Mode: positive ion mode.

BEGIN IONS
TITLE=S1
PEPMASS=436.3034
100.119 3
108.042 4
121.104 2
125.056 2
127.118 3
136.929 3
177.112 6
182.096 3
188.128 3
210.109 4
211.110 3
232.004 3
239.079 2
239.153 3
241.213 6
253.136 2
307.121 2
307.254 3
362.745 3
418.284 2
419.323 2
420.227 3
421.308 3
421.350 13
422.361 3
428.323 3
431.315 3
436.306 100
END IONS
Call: Formula: undetermined. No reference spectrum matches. Eluted at 406 s.

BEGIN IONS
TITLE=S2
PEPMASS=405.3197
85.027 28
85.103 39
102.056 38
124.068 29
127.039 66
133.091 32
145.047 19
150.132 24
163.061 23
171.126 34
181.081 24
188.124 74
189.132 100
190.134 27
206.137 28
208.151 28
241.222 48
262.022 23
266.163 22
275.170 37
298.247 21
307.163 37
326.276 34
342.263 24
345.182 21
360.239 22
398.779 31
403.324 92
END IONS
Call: Tentative composition C22H45O6+. This ion alone may not settle the call. Some main peaks are unassigned, so the spectrum may be mixed. Eluted at 407 s.

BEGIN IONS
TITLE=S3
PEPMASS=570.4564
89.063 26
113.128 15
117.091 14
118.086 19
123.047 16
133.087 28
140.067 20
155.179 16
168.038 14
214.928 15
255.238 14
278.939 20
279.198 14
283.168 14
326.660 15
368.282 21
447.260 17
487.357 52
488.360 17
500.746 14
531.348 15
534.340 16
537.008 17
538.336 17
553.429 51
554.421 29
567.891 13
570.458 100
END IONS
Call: Neutral losses: NH3 to 553.429. By mass alone: 155.179 C11H23+, 118.086 C5H12NO2+. Formula: undetermined. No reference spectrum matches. Eluted at 408 s.

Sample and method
Organism: Homo sapiens
Mass spectrometer: maXis
Sample metadata: time: week 5.5; method: C18 positive ESI, maXis Q-TOF; material: skin swab, Face; treatment: common beauty products applied; clinical group: healthy
Data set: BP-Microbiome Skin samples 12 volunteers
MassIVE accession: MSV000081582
